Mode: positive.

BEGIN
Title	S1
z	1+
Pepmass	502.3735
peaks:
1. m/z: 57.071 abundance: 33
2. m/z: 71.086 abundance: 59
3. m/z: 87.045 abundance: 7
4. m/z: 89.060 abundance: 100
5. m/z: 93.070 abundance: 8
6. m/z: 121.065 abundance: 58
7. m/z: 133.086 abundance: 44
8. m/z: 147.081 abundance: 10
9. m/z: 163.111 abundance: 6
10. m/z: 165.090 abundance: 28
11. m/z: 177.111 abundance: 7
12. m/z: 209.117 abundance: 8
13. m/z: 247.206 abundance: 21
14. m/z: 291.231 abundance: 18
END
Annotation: Tentatively CCCCCCCCCc1ccc(OCCOCCOCCOCCOCCOCCO)cc1 or a related isomer (C27H48O7, [M+NH4]+). Likely class: Benzene and substituted derivatives. Confidence 0.51.
Annotated peaks: 247.206 C17H27O+; 209.117 C12H17O3+; 163.111 C11H15O+; 147.081 C10H11O+; 121.065 C8H9O+; 93.070 C7H9+; 87.045 C4H7O2+; 71.086 C5H11+; 57.071 C4H9+
Ranked candidates for C27H48O7 [M+NH4]+: CCCCCCC(C)(C)c1ccc(OCCOCCOCCOCCOCCOCCO)cc1: 21%; CCCCCCCCCc1ccc(OCCOCCOCCOCCOCCOCCO)cc1: 14%; other: 65%

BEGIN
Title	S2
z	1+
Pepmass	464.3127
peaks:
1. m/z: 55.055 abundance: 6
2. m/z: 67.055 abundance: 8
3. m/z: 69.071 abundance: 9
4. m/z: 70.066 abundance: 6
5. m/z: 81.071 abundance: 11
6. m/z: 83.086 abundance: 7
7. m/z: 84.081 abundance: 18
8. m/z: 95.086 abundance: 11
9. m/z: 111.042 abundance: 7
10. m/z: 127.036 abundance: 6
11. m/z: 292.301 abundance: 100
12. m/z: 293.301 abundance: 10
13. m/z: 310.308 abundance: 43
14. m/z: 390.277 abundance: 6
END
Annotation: By mass alone: 95.086 C7H11+, 84.081 C5H10N+, 83.086 C6H11+, 81.071 C6H9+, 70.066 C4H8N+, 69.071 C5H9+, 67.055 C5H7+, 55.055 C4H7+. Possible markers: 84.081 (lysine or pipecolate immonium).

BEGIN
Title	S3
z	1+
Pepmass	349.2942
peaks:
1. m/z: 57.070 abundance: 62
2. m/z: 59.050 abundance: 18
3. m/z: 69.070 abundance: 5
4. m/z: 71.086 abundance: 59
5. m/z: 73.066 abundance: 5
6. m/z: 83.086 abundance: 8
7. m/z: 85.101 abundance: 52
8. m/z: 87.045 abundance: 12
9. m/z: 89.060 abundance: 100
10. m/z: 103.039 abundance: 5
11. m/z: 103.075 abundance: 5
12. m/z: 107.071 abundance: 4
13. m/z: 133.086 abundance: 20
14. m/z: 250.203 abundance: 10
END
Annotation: Tentatively 2-[2-[2-(2-undecoxyethoxy)ethoxy]ethoxy]ethanol, CCCCCCCCCCCOCCOCCOCCOCCO or a related isomer (C19H40O5, [M+H]+). Confidence 0.70.
Annotated peaks: 107.071 C4H11O3+; 103.075 C5H11O2+; 103.039 C4H7O3+; 87.045 C4H7O2+; 85.101 C6H13+; 83.086 C6H11+; 73.066 C4H9O+; 71.086 C5H11+; 69.070 C5H9+; 59.050 C3H7O+; 57.070 C4H9+
Ranked candidates for C19H40O5 [M+H]+: 2-[2-[2-(2-undecoxyethoxy)ethoxy]ethoxy]ethanol, CCCCCCCCCCCOCCOCCOCCOCCO: 70%; other: 30%

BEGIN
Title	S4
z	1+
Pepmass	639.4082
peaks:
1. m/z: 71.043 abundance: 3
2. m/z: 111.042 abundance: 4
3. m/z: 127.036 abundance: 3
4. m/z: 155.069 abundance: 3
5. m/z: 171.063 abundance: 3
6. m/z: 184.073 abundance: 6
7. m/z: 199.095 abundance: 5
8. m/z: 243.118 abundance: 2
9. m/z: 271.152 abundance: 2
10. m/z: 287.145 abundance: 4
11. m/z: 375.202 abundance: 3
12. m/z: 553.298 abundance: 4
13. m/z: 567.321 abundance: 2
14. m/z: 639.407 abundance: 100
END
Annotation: No confident match or formula.

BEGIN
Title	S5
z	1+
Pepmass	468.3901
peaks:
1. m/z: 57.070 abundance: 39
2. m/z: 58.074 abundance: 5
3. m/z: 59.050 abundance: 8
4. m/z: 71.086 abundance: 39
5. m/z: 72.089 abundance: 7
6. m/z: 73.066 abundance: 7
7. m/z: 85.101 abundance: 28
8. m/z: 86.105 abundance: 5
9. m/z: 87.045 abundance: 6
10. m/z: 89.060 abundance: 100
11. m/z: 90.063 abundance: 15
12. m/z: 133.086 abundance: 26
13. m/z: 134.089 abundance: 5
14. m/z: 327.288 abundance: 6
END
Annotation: Tentatively Hexaethylene glycol monododecyl ether, CCCCCCCCCCCCOCCOCCOCCOCCOCCOCCO or a related isomer (C24H50O7, [M+NH4]+). Confidence 0.53.
Annotated peaks: 87.045 C4H7O2+; 85.101 C6H13+; 73.066 C4H9O+; 71.086 C5H11+; 59.050 C3H7O+; 57.070 C4H9+
Ranked candidates for C24H50O7 [M+NH4]+: Hexaethylene glycol monododecyl ether, CCCCCCCCCCCCOCCOCCOCCOCCOCCOCCO: 53%; other: 47%

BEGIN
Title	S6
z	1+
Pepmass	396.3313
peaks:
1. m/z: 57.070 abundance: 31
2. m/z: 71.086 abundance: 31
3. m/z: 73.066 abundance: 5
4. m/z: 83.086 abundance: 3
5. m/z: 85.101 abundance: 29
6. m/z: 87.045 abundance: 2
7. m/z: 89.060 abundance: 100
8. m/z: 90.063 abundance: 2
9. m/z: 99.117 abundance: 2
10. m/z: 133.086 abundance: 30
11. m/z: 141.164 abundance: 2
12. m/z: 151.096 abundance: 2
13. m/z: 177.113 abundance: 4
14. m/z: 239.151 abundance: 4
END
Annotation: Tentatively 2-[2-[2-[2-(2-decoxyethoxy)ethoxy]ethoxy]ethoxy]ethanol, CCCCCCCCCCOCCOCCOCCOCCOCCO or a related isomer (C20H42O6, [M+NH4]+). Confidence 0.52.
Annotated peaks: 133.086 C6H13O3+; 89.060 C4H9O2+; 85.101 C6H13+; 73.066 C4H9O+; 71.086 C5H11+; 57.070 C4H9+
Ranked candidates for C20H42O6 [M+NH4]+: 2-[2-[2-[2-(2-decoxyethoxy)ethoxy]ethoxy]ethoxy]ethanol, CCCCCCCCCCOCCOCCOCCOCCOCCO: 52%; CCCCC(C)CCCCOCCOCCOCCOCCOCCO: 6%; CCCCCCC(C)CCOCCOCCOCCOCCOCCO: 5%; CC(C)CCCCCCCOCCOCCOCCOCCOCCO: 4%; CCCCCC(C)CCCOCCOCCOCCOCCOCCO: 4%; other: 29%

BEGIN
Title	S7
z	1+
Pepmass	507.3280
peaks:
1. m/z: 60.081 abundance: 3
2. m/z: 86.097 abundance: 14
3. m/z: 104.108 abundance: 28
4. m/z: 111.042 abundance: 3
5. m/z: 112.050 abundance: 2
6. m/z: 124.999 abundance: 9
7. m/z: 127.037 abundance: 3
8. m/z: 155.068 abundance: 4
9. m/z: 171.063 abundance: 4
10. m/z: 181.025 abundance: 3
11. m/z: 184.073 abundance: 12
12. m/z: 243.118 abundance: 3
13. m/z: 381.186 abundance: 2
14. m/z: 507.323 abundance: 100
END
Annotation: By mass alone: 104.108 C5H14NO+, 86.097 C5H12N+, 60.081 C3H10N+. Possible markers: 104.108 (choline).

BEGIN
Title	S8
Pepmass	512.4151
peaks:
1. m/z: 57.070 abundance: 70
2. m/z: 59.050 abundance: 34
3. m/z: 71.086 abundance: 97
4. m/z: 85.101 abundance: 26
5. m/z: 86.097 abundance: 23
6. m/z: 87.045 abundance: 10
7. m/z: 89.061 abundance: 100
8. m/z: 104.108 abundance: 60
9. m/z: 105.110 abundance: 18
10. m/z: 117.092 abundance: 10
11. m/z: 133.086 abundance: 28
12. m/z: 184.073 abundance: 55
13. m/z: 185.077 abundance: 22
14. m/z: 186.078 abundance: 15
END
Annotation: By mass alone: 117.092 C6H13O2+, 104.108 C5H14NO+, 89.061 C4H9O2+, 87.045 C4H7O2+, 86.097 C5H12N+, 85.101 C6H13+, 71.086 C5H11+, 59.050 C3H7O+, 57.070 C4H9+. Possible markers: 104.108 (choline), 89.061 (polyethylene glycol unit).

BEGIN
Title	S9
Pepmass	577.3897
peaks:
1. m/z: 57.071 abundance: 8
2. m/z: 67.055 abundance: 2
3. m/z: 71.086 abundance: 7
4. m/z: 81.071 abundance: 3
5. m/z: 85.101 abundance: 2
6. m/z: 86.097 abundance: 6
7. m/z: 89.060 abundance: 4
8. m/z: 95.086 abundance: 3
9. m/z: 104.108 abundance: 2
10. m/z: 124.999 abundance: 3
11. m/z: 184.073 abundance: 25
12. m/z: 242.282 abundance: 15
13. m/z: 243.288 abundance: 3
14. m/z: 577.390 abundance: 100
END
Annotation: By mass alone: 104.108 C5H14NO+, 95.086 C7H11+, 89.060 C4H9O2+, 86.097 C5H12N+, 85.101 C6H13+, 81.071 C6H9+, 71.086 C5H11+, 67.055 C5H7+, 57.071 C4H9+. Possible markers: 89.060 (polyethylene glycol unit).

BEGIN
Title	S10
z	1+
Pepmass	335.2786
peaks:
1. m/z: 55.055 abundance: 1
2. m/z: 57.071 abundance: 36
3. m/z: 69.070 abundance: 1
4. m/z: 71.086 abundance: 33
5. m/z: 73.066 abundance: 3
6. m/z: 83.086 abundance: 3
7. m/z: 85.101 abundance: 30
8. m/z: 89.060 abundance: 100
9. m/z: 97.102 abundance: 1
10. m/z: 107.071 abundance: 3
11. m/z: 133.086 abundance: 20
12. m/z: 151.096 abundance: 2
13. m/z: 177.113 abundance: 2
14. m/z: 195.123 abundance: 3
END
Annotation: Tentatively 2-[2-[2-(2-decoxyethoxy)ethoxy]ethoxy]ethanol, CCCCCCCCCCOCCOCCOCCOCCO or a related isomer (C18H38O5, [M+H]+). Likely class: Organooxygen compounds. Confidence 0.70.
Annotated peaks: 85.101 C6H13+; 71.086 C5H11+; 57.071 C4H9+
Ranked candidates for C18H38O5 [M+H]+: 2-[2-[2-(2-decoxyethoxy)ethoxy]ethoxy]ethanol, CCCCCCCCCCOCCOCCOCCOCCO: 70%; other: 30%

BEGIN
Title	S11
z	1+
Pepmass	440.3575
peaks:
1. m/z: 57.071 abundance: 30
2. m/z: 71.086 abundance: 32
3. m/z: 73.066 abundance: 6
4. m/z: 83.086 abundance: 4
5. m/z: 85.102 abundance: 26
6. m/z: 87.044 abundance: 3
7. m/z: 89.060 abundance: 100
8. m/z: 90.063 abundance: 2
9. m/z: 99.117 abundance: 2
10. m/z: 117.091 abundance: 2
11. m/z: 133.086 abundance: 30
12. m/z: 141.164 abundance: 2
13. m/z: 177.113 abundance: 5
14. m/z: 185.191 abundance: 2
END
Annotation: Tentatively CCCCCCCCCCOCCOCCOCCOCCOCCOCCO or a related isomer (C22H46O7, [M+NH4]+). Confidence 0.64.
Annotated peaks: 177.113 C8H17O4+; 133.086 C6H13O3+; 89.060 C4H9O2+; 85.102 C6H13+; 83.086 C6H11+; 73.066 C4H9O+; 71.086 C5H11+; 57.071 C4H9+
Ranked candidates for C22H46O7 [M+NH4]+: CCCCCCCCCCOCCOCCOCCOCCOCCOCCO: 64%; CC(C)CCCCCCCOCCOCCOCCOCCOCCOCCO: 6%; other: 30%

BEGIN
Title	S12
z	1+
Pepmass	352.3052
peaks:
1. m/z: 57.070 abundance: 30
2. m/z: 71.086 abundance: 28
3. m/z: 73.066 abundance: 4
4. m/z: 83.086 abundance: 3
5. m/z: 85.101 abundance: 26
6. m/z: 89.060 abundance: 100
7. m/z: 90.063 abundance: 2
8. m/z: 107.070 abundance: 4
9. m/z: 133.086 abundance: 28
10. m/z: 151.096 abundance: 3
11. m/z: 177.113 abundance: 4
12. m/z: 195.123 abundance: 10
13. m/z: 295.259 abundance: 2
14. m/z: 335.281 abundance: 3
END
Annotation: Tentatively 2-[2-[2-(2-decoxyethoxy)ethoxy]ethoxy]ethanol, CCCCCCCCCCOCCOCCOCCOCCO or a related isomer (C18H38O5, [M+NH4]+). Confidence 0.58.
Annotated peaks: 195.123 C8H19O5+; 107.070 C4H11O3+; 85.101 C6H13+; 71.086 C5H11+; 57.070 C4H9+
Ranked candidates for C18H38O5 [M+NH4]+: 2-[2-[2-(2-decoxyethoxy)ethoxy]ethoxy]ethanol, CCCCCCCCCCOCCOCCOCCOCCO: 58%; 2-[2-[2-[2-(8-methylnonoxy)ethoxy]ethoxy]ethoxy]ethanol, CC(C)CCCCCCCOCCOCCOCCOCCO: 8%; other: 34%

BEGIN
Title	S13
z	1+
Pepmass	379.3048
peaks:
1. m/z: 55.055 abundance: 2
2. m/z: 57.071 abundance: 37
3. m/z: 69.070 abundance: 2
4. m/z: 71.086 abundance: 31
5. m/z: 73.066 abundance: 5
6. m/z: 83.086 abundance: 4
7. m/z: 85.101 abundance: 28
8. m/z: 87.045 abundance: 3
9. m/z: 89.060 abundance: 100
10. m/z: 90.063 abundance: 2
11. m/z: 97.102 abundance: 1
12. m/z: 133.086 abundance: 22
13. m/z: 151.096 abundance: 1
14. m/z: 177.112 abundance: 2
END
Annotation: Tentatively 2-[2-[2-[2-(2-decoxyethoxy)ethoxy]ethoxy]ethoxy]ethanol, CCCCCCCCCCOCCOCCOCCOCCOCCO or a related isomer (C20H42O6, [M+H]+). Likely class: Organooxygen compounds. Confidence 0.63.
Annotated peaks: 133.086 C6H13O3+; 89.060 C4H9O2+; 85.101 C6H13+; 83.086 C6H11+; 73.066 C4H9O+; 71.086 C5H11+; 57.071 C4H9+
Ranked candidates for C20H42O6 [M+H]+: 2-[2-[2-[2-(2-decoxyethoxy)ethoxy]ethoxy]ethoxy]ethanol, CCCCCCCCCCOCCOCCOCCOCCOCCO: 63%; CCCCCCC(C)CCOCCOCCOCCOCCOCCO: 3%; other: 34%

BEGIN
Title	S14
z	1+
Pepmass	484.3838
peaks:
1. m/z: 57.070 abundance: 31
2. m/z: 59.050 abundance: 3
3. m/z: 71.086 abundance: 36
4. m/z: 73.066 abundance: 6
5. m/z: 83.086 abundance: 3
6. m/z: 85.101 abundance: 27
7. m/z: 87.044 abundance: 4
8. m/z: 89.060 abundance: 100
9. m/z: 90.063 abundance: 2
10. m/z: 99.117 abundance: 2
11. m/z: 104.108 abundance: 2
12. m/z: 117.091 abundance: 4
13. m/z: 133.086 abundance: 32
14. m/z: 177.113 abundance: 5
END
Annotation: Tentatively CCCCCCCCCCOCCOCCOCCOCCOCCOCCOCCO or a related isomer (C24H50O8, [M+NH4]+). Confidence 0.66.
Annotated peaks: 177.113 C8H17O4+; 133.086 C6H13O3+; 89.060 C4H9O2+; 87.044 C4H7O2+; 85.101 C6H13+; 73.066 C4H9O+; 71.086 C5H11+; 57.070 C4H9+
Ranked candidates for C24H50O8 [M+NH4]+: CCCCCCCCCCOCCOCCOCCOCCOCCOCCOCCO: 66%; other: 34%

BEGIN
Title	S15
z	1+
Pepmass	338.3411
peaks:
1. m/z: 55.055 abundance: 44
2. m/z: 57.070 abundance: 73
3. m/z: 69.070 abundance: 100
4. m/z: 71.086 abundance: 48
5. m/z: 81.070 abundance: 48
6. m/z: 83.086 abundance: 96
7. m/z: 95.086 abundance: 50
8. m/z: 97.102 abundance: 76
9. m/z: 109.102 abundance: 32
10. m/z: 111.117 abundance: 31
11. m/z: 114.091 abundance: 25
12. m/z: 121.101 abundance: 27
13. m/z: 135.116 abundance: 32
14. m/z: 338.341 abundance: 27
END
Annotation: Likely formula C22H43NO ([M+H]+, ion C22H44NO+). Confidence 0.93.
Annotated peaks: 338.341 C22H44NO+ (precursor); 121.101 C9H13+; 114.091 C6H12NO+; 111.117 C8H15+; 109.102 C8H13+; 97.102 C7H13+; 95.086 C7H11+; 83.086 C6H11+; 81.070 C6H9+; 71.086 C5H11+; 69.070 C5H9+; 57.070 C4H9+; 55.055 C4H7+

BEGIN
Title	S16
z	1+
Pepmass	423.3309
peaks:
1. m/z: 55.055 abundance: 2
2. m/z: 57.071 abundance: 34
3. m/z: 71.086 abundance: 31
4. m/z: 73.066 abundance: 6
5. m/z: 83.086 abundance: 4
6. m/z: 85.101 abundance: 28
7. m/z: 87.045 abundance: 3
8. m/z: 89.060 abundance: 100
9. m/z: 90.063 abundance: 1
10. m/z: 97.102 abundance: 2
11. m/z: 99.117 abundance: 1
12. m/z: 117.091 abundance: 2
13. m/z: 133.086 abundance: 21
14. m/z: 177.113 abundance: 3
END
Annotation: Tentatively CCCCCCCCCCOCCOCCOCCOCCOCCOCCO or a related isomer (C22H46O7, [M+H]+). Confidence 0.60.
Annotated peaks: 133.086 C6H13O3+; 89.060 C4H9O2+; 85.101 C6H13+; 73.066 C4H9O+; 71.086 C5H11+; 57.071 C4H9+
Ranked candidates for C22H46O7 [M+H]+: CCCCCCCCCCOCCOCCOCCOCCOCCOCCO: 60%; other: 40%

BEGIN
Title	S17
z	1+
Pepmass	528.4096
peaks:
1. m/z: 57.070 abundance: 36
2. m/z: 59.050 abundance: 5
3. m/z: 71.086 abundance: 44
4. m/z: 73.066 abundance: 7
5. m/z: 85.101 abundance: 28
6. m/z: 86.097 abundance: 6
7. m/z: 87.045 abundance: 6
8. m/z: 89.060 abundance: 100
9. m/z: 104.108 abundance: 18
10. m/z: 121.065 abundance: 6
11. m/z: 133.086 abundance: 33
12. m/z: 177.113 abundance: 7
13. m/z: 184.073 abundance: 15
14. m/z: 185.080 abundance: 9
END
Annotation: Tentatively CCCCCCCCCCOCCOCCOCCOCCOCCOCCOCCOCCO or a related isomer (C26H54O9, [M+NH4]+). Confidence 0.60.
Annotated peaks: 184.073 C9H12O4+•; 177.113 C8H17O4+; 133.086 C6H13O3+; 121.065 C8H9O+; 89.060 C4H9O2+; 87.045 C4H7O2+; 85.101 C6H13+; 73.066 C4H9O+; 71.086 C5H11+; 59.050 C3H7O+; 57.070 C4H9+
Ranked candidates for C26H54O9 [M+NH4]+: CCCCCCCCCCOCCOCCOCCOCCOCCOCCOCCOCCO: 60%; CC(C)CCCCCCCOCCOCCOCCOCCOCCOCCOCCOCCO: 3%; other: 37%

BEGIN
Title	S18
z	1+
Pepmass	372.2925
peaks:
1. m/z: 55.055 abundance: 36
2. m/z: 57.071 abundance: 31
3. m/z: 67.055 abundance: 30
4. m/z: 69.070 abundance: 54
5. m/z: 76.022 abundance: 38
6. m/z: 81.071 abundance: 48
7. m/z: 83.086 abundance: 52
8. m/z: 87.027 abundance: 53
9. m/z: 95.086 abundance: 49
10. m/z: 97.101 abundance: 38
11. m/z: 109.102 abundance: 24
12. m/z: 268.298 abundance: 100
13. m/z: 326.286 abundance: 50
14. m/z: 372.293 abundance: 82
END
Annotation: Likely formula C21H41NO2S ([M+H]+, ion C21H42NO2S+). Confidence 0.92.
Annotated peaks: 372.293 C21H42NO2S+ (precursor); 109.102 C8H13+; 97.101 C7H13+; 95.086 C7H11+; 87.027 C4H7S+; 83.086 C6H11+; 81.071 C6H9+; 76.022 C2H6NS+; 69.070 C5H9+; 67.055 C5H7+; 57.071 C4H9+; 55.055 C4H7+
Ranked candidates for C21H41NO2S [M+H]+: CCCCCCCCCCCCCCCCCC1NC(C(=O)O)CS1 (in silico): 20%; other: 80%

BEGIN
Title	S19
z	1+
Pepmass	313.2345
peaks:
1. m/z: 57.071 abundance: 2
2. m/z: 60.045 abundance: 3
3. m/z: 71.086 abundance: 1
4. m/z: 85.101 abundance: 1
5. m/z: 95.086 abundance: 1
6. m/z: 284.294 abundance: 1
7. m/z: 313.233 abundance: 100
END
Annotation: By mass alone: 95.086 C7H11+, 85.101 C6H13+, 71.086 C5H11+, 60.045 C2H6NO+, 57.071 C4H9+.

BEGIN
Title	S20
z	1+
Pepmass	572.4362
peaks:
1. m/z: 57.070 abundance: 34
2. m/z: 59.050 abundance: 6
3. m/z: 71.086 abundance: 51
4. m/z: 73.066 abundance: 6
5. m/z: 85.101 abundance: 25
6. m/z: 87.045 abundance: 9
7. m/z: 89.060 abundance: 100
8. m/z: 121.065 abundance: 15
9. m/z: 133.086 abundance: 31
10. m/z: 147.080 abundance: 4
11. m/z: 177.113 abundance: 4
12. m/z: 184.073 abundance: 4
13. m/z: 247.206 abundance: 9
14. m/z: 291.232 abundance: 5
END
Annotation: Tentatively CCCCCCCCCCOCCOCCOCCOCCOCCOCCOCCOCCOCCO or a related isomer (C28H58O10, [M+NH4]+). Likely class: Organooxygen compounds. Confidence 0.51.
Annotated peaks: 247.206 C17H27O+; 177.113 C8H17O4+; 133.086 C6H13O3+; 121.065 C8H9O+; 89.060 C4H9O2+; 87.045 C4H7O2+; 85.101 C6H13+; 73.066 C4H9O+; 71.086 C5H11+; 59.050 C3H7O+; 57.070 C4H9+
Ranked candidates for C28H58O10 [M+NH4]+: CCCCCCCCCCOCCOCCOCCOCCOCCOCCOCCOCCOCCO: 51%; CC(C)CCCCCCCOCCOCCOCCOCCOCCOCCOCCOCCOCCO: 4%; other: 45%

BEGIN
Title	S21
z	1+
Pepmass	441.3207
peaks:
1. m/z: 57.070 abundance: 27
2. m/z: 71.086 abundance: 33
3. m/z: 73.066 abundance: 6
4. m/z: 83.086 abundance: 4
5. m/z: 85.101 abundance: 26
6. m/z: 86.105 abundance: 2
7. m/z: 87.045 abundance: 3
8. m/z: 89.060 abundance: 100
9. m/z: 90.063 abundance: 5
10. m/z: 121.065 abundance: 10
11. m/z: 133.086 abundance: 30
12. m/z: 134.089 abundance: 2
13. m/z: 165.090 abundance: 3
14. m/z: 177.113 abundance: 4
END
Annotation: Tentatively CCCCCCCCCc1ccc(OCCOCCOCCOCCOCCO)cc1 or a related isomer (C25H44O6, [M+H]+). Confidence 0.52.
Annotated peaks: 121.065 C8H9O+; 85.101 C6H13+; 73.066 C4H9O+; 71.086 C5H11+; 57.070 C4H9+
Ranked candidates for C25H44O6 [M+H]+: CCCCCCCCCc1ccc(OCCOCCOCCOCCOCCO)cc1: 27%; CCCCCCC(C)(C)c1ccc(OCCOCCOCCOCCOCCO)cc1: 14%; other: 59%

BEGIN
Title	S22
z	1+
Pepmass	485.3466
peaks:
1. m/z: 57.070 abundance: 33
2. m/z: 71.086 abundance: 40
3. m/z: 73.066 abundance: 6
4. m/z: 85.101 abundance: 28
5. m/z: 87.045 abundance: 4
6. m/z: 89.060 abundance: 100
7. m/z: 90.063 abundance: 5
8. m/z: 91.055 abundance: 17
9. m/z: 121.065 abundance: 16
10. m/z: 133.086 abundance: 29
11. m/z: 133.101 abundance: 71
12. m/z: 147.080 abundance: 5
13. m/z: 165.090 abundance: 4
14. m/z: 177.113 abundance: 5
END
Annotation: Tentatively CCCCCCCCCc1ccc(OCCOCCOCCOCCOCCOCCO)cc1 or a related isomer (C27H48O7, [M+H]+). Confidence 0.52.
Annotated peaks: 147.080 C10H11O+; 133.101 C10H13+; 121.065 C8H9O+; 91.055 C7H7+; 87.045 C4H7O2+; 85.101 C6H13+; 73.066 C4H9O+; 71.086 C5H11+; 57.070 C4H9+
Ranked candidates for C27H48O7 [M+H]+: CCCCCCCCCc1ccc(OCCOCCOCCOCCOCCOCCO)cc1: 32%; CCCCCCC(C)(C)c1ccc(OCCOCCOCCOCCOCCOCCO)cc1: 12%; CCC(C)CCC(CC)c1ccc(OCCOCCOCCOCCOCCOCCO)cc1: 4%; other: 52%

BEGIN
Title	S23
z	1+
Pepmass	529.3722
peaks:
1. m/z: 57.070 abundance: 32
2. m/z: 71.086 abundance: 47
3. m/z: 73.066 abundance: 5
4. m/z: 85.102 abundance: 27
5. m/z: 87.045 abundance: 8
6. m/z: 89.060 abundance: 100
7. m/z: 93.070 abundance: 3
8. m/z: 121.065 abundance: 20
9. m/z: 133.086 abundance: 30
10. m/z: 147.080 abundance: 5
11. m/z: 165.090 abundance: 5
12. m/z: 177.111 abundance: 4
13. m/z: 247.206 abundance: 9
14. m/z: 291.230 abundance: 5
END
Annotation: Tentatively CCCCCCCCCc1ccc(OCCOCCOCCOCCOCCOCCOCCO)cc1 or a related isomer (C29H52O8, [M+H]+). Confidence 0.53.
Annotated peaks: 147.080 C10H11O+; 121.065 C8H9O+; 87.045 C4H7O2+; 85.102 C6H13+; 73.066 C4H9O+; 71.086 C5H11+; 57.070 C4H9+
Ranked candidates for C29H52O8 [M+H]+: CCCCCCCCCc1ccc(OCCOCCOCCOCCOCCOCCOCCO)cc1: 43%; CCCCCCC(C)(C)c1ccc(OCCOCCOCCOCCOCCOCCOCCO)cc1: 5%; CCCCCCCCCc1ccccc1OCCOCCOCCOCCOCCOCCOCCO: 3%; other: 49%

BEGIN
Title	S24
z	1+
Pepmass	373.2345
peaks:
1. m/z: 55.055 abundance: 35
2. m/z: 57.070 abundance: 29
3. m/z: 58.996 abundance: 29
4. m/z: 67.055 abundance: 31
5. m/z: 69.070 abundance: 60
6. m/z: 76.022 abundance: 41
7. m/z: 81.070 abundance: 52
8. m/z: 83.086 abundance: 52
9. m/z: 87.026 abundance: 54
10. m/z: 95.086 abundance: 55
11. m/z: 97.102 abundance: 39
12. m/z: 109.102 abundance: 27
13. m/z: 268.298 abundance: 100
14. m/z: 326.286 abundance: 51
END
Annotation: Best ion formula, uncertain: C18H38KO5+. Another ion of the same compound would help confirm this. Confidence 0.86.
Annotated peaks: 109.102 C8H13+; 97.102 C7H13+; 95.086 C7H11+; 83.086 C6H11+; 81.070 C6H9+; 69.070 C5H9+; 67.055 C5H7+; 57.070 C4H9+; 55.055 C4H7+

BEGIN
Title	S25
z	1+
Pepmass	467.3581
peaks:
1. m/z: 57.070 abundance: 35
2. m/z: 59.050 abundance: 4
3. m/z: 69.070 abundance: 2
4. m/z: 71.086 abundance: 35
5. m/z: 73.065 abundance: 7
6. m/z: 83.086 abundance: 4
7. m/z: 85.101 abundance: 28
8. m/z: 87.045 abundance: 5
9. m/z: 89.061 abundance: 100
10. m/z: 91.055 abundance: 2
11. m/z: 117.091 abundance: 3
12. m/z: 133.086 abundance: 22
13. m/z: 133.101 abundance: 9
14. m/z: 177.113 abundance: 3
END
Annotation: Tentatively CCCCCCCCCCOCCOCCOCCOCCOCCOCCOCCO or a related isomer (C24H50O8, [M+H]+). Likely class: Organooxygen compounds. Confidence 0.55.
Annotated peaks: 133.101 C10H13+; 133.086 C6H13O3+; 89.061 C4H9O2+; 87.045 C4H7O2+; 85.101 C6H13+; 73.065 C4H9O+; 71.086 C5H11+; 57.070 C4H9+
Ranked candidates for C24H50O8 [M+H]+: CCCCCCCCCCOCCOCCOCCOCCOCCOCCOCCO: 55%; other: 45%

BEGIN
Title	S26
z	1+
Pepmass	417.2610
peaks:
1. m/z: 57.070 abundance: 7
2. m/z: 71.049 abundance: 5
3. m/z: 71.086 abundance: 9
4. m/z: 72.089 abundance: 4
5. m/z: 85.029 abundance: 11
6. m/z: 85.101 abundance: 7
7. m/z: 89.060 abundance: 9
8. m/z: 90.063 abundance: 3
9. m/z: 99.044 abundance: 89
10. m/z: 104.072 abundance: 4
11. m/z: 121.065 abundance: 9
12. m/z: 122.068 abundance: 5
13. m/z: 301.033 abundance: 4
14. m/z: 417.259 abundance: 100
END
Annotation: Best ion formula, uncertain: C23H38NaO5+. A better scan would help confirm this. Confidence 0.73.
Annotated peaks: 417.259 C23H38NaO5+ (precursor); 121.065 C8H9O+; 99.044 C5H7O2+; 85.101 C6H13+; 85.029 C4H5O2+; 71.086 C5H11+; 71.049 C4H7O+; 57.070 C4H9+
Ranked candidates for C23H38O5 [M+Na]+: Gemeprost, CCCCC(C)(C)C(O)C=CC1C(O)CC(=O)C1CCCCC=CC(=O)OC: 21%; other: 79%

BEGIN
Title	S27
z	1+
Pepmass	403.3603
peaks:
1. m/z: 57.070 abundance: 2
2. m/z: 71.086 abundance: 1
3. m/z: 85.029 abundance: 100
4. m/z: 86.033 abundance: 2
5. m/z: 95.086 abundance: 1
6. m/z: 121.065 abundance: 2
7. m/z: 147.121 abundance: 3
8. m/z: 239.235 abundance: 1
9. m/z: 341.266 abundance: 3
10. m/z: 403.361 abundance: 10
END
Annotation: Formula candidates: C24H51O2S+ 0.14. By mass alone: 85.029 C4H5O2+.

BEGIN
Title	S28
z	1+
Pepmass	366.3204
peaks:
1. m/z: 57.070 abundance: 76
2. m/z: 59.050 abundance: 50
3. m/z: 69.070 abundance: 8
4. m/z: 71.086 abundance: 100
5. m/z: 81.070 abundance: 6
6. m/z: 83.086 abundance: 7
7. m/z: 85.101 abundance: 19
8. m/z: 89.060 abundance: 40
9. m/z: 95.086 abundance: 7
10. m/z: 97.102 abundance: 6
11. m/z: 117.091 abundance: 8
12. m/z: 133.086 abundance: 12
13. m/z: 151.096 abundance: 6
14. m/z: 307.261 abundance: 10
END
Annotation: Likely formula C19H40O5 ([M+NH4]+, ion C19H44NO5+). Confidence 0.76.
Annotated peaks: 151.096 C6H15O4+; 117.091 C6H13O2+; 97.102 C7H13+; 95.086 C7H11+; 85.101 C6H13+; 83.086 C6H11+; 81.070 C6H9+; 71.086 C5H11+; 69.070 C5H9+; 59.050 C3H7O+; 57.070 C4H9+

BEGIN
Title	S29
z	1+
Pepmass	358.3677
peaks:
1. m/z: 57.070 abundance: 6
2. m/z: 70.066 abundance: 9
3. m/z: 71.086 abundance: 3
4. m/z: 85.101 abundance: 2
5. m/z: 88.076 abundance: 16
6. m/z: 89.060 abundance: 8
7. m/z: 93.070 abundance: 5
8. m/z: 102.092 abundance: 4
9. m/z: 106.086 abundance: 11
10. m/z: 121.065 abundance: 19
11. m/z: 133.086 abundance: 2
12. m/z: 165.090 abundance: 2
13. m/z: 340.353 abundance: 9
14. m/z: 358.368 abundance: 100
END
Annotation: Ion formula C22H48NO2+; adduct and structure open. Confidence 1.00.
Annotated peaks: 358.368 C22H48NO2+ (precursor); 93.070 C7H9+; 85.101 C6H13+; 71.086 C5H11+; 57.070 C4H9+

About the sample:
Species named by the depositors: Rattus norvegicus
MS platform: Thermo Q Exactive HF-X Orbitrap
Method: positive ion mode, reversed phase HSS T3
Sample: chromatography: Reversed phase; ACQUITY UPLC HSS T3 (100 x 2.1mm,1.8um); material: Rat H9C2 cell line
Title: The metabolic effects of succinylation and desuccinylation of HADHB at lysine 292
Accession: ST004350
